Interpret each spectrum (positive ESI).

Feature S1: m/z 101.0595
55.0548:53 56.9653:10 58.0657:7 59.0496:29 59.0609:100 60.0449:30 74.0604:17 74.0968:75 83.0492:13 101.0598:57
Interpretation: Ion formula C5H9O2+; adduct and structure open. Much of the strong signal is not assigned to this ion. Eluted at 9.2 min.

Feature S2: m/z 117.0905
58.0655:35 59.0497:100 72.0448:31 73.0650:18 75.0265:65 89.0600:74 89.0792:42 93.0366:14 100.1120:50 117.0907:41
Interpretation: Tentative composition C6H13O2+. Eluted at 9.2 min.

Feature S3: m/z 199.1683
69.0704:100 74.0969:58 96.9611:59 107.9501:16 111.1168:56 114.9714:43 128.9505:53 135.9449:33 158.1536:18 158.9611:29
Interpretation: Ion formula C12H23O2+; adduct and structure open. This scan alone may not settle the call. Much of the strong signal is not assigned to this ion. Eluted at 9.2 min.

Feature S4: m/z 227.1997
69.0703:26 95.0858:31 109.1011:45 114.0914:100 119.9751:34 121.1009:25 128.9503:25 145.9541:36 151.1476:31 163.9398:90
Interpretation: Tentative composition C14H27O2+. Much of the strong signal is not assigned to this ion. Eluted at 9.2 min.

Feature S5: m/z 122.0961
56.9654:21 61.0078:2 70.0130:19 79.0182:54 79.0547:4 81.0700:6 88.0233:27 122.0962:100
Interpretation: Ion formula C8H12N+; adduct and structure open. This scan alone may not settle the call. Much of the strong signal is not assigned to this ion. Eluted at 9.2 min.

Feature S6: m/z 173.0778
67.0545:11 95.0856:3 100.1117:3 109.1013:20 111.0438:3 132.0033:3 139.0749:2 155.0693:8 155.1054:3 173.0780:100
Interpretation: Tentative composition C6H14NaO4+. Eluted at 9.3 min.

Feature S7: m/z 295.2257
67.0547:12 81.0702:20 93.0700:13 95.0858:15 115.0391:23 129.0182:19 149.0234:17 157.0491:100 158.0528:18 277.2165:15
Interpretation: Ion formula C18H31O3+; adduct and structure open. This scan alone may not settle the call. Much of the strong signal is not assigned to this ion. Eluted at 9.3 min.

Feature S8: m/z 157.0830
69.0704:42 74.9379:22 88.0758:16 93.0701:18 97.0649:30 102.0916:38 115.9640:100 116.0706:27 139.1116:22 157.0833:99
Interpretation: Tentative composition C6H14NaO3+. This ion alone may not settle the call. Much of the strong signal is not assigned to this ion. Eluted at 9.3 min.

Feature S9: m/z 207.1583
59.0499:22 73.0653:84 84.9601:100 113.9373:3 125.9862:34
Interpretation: Ion C10H23O4+, likely [M+H]+ of C10H22O4; structure open. Much of the strong signal is not assigned to this ion. Eluted at 9.3 min.

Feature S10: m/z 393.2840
149.0229:16[C8H5O3+] 150.0265:4 328.2654:9 346.2750:12[C20H34N4O+•] 376.2582:100[C21H34N3O3+ (NH3 lost)] 377.2615:17
Interpretation: Tentative composition C21H37N4O3+. Eluted at 9.3 min.
Possible structures for C21H33N3O3 [M+NH4]+ (probability): CC(C)(C)C(=O)Nc1cc(NC(=O)C(C)(C)C)cc(NC(=O)C(C)(C)C)c1, p=0.25; other, p=0.75

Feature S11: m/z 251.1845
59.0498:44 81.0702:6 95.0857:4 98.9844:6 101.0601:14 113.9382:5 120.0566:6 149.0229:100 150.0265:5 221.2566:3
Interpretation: By mass alone: 81.0702 C6H9+, 59.0498 C3H7O+. No formula scored well. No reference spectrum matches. Eluted at 9.3 min.

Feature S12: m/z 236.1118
55.0547:7[C4H7+] 57.0341:8[C3H5O+] 83.0859:8[C6H11+] 83.8984:7 89.0599:31[C4H9O2+] 101.0600:35[C5H9O2+] 159.0646:100[C7H11O4+ (C2H7NO2 lost)] 179.1066:9 219.1377:7 219.1736:8
Interpretation: [M+NH4]+ of C9H14O6, probably triacetin, CC(=O)OCC(COC(C)=O)OC(C)=O. Likely class: Carboxylic acids and derivatives. Eluted at 9.4 min.
Possible structures for C9H14O6 [M+NH4]+ (probability): triacetin, CC(=O)OCC(COC(C)=O)OC(C)=O, p=0.72; 1,1-diacetyloxypropan-2-yl acetate, CC(=O)OC(C)C(OC(C)=O)OC(C)=O, p=0.06; other, p=0.22

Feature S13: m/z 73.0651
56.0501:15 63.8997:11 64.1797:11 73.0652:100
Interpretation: Ion formula C4H9O+; adduct and structure open. This scan alone may not settle the call. Eluted at 9.4 min.

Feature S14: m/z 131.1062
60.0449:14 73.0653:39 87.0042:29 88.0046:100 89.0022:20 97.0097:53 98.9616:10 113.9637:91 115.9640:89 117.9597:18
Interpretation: Ion C7H15O2+, likely [M+H]+ of C7H14O2; structure open. Much of the strong signal is not assigned to this ion. Eluted at 9.4 min.

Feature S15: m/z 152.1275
59.0497:18[C3H7O+ (C3H11NO2 lost)] 73.0653:100[C4H9O+ (C2H9NO2 lost)] 88.0046:15 89.0600:54[C4H9O2+ (C2H9NO lost)] 93.0704:6 111.0442:6 115.9640:14 117.0908:17[C6H13O2+ (H2O + NH3 lost)] 133.9746:6 135.1011:37[C6H15O3+ (NH3 lost)]
Interpretation: [M+NH4]+ of C6H14O3; a weak lead is 2-(2-Ethoxyethoxy)ethanol, CCOCCOCCO or something close to it. Likely class: Organooxygen compounds. Eluted at 9.4 min.
Possible structures for C6H14O3 [M+NH4]+ (probability): 2-(2-Ethoxyethoxy)ethanol, CCOCCOCCO, p=0.49; other, p=0.51

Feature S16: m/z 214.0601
81.0703:5 95.0858:5 109.1011:12 120.0444:4[C7H6NO+ (C4H2N2O lost)] 127.1116:6 148.8181:3 187.0496:78[C10H7N2O2+ (HCN lost)] 195.1775:4 197.1547:3 214.0602:100[precursor]
Interpretation: Ion C11H8N3O2+, likely [M+H]+ of C11H7N3O2; structure open. Eluted at 9.4 min.

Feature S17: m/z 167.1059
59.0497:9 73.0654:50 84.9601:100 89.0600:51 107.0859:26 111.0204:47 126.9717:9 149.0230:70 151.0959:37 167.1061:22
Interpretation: Tentative composition C10H15O2+. Much of the strong signal is not assigned to this ion. Eluted at 9.4 min.

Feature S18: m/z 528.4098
57.0706:11[C4H9+] 71.0860:10[C5H11+] 85.1016:9[C6H13+] 87.0445:10[C4H7O2+] 89.0599:100[C4H9O2+] 90.0247:6 107.0861:7[C8H11+] 133.0858:44[C6H13O3+] 177.1121:7[C8H17O4+] 302.9881:8
Interpretation: [M+NH4]+ of C26H54O9; a weak lead is CCCCCCCCCCOCCOCCOCCOCCOCCOCCOCCOCCO or something close to it. Likely class: Organooxygen compounds. Eluted at 9.4 min.
Possible structures for C26H54O9 [M+NH4]+ (probability): CCCCCCCCCCOCCOCCOCCOCCOCCOCCOCCOCCO, p=0.69; other, p=0.31

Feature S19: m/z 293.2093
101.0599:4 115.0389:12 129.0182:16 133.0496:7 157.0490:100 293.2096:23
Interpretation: Tentative composition C18H29O3+. This scan alone may not settle the call. Much of the strong signal is not assigned to this ion. Eluted at 9.5 min.

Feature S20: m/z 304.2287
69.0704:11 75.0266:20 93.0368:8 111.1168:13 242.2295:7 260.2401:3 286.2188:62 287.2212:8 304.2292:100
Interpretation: Precursor loses H2O to 286.2188. By mass alone: 111.1168 C8H15+, 69.0704 C5H9+. Ranked ion formulas (unconfirmed): C16H34NO2S+ (score 0.45, explains 81%). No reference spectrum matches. Eluted at 9.5 min.

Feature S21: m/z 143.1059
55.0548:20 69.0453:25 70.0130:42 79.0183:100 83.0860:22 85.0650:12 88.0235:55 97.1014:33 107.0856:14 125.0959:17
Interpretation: Ion C8H15O2+, likely [M+H]+ of C8H14O2; structure open. Much of the strong signal is not assigned to this ion. Eluted at 9.5 min.

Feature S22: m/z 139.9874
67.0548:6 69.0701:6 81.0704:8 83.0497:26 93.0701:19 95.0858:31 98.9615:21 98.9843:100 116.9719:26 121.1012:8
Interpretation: No formula scored well. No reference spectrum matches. Eluted at 9.5 min.

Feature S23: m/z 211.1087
59.0497:14[C3H7O+] 89.0599:23 98.9843:100[H4O4P+] 105.0334:28 109.1013:5[C8H13+] 119.0854:5 128.9504:9 149.0592:53 151.1114:5 160.8625:5
Interpretation: Ion C8H20O4P+, likely [M+H]+ of C8H19O4P; structure open. Likely class: Organic phosphoric acids and derivatives. Eluted at 9.5 min.
Possible structures for C8H19O4P [M+H]+ (probability): Di-n-butyl phosphate, CCCCOP(=O)(O)OCCCC, p=0.17; Octyl dihydrogen phosphate, CCCCCCCCOP(=O)(O)O, p=0.09; 2-Ethylhexyl dihydrogen phosphate, CCCCC(CC)COP(=O)(O)O, p=0.04; other, p=0.70

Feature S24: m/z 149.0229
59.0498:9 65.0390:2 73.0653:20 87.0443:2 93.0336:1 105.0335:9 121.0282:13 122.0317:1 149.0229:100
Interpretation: Ion formula C8H5O3+; adduct and structure open. This scan alone may not settle the call. Eluted at 9.5 min.

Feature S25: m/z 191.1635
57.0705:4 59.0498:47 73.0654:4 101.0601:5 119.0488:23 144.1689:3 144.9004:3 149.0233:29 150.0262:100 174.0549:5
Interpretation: Tentative composition C10H23O3+. Much of the strong signal is not assigned to this ion. Eluted at 9.5 min.

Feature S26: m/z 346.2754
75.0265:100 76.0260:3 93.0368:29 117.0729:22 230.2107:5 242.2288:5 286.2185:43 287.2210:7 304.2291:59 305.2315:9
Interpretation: Precursor loses C3H6 to 304.2291. Ranked ion formulas (unconfirmed): C19H40NO2S+ (score 0.15, explains 81%). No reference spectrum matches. Eluted at 9.5 min.

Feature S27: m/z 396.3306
57.0704:15[C4H9+] 71.0859:18[C5H11+] 85.1015:8[C6H13+] 89.0600:100[C4H9O2+] 133.0854:38[C6H13O3+] 187.0072:3 236.0907:3 239.1486:7[C10H23O6+] 324.9420:4 350.9782:4
Interpretation: [M+NH4]+ of C20H42O6; a weak lead is 2-[2-[2-[2-(2-decoxyethoxy)ethoxy]ethoxy]ethoxy]ethanol, CCCCCCCCCCOCCOCCOCCOCCOCCO or something close to it. Likely class: Organooxygen compounds. Eluted at 9.5 min.
Possible structures for C20H42O6 [M+NH4]+ (probability): 2-[2-[2-[2-(2-decoxyethoxy)ethoxy]ethoxy]ethoxy]ethanol, CCCCCCCCCCOCCOCCOCCOCCOCCO, p=0.63; other, p=0.37

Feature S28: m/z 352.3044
57.0705:13[C4H9+] 71.0859:13[C5H11+] 74.0970:8 85.1016:11[C6H13+] 89.0600:100 133.0856:36 151.0962:4 177.1121:5 195.1220:19[C8H19O5+]
Interpretation: [M+NH4]+ of C18H38O5; a weak lead is 2-[2-[2-(2-decoxyethoxy)ethoxy]ethoxy]ethanol, CCCCCCCCCCOCCOCCOCCOCCO or something close to it. Likely class: Organooxygen compounds. Eluted at 9.6 min.
Possible structures for C18H38O5 [M+NH4]+ (probability): 2-[2-[2-(2-decoxyethoxy)ethoxy]ethoxy]ethanol, CCCCCCCCCCOCCOCCOCCOCCO, p=0.58; 2-[2-[2-[2-(8-methylnonoxy)ethoxy]ethoxy]ethoxy]ethanol, CC(C)CCCCCCCOCCOCCOCCOCCO, p=0.08; other, p=0.34

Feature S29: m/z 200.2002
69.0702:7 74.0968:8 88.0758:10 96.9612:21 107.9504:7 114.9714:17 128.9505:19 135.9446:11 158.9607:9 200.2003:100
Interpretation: Ion C12H26NO+, likely [M+H]+ of C12H25NO; structure open. Eluted at 9.6 min.

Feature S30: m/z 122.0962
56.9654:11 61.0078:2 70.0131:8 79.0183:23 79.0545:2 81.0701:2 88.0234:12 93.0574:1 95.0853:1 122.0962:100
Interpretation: Ion formula C8H12N+; adduct and structure open. This scan alone may not settle the call. Eluted at 9.6 min.

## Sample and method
The study covers: Bacteria, Fungi
Acquired on: Q Exactive Plus
Preparation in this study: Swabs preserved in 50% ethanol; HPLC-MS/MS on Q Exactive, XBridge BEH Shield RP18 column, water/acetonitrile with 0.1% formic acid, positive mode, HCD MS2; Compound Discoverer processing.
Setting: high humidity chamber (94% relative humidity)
Material: building material coupon swab
Data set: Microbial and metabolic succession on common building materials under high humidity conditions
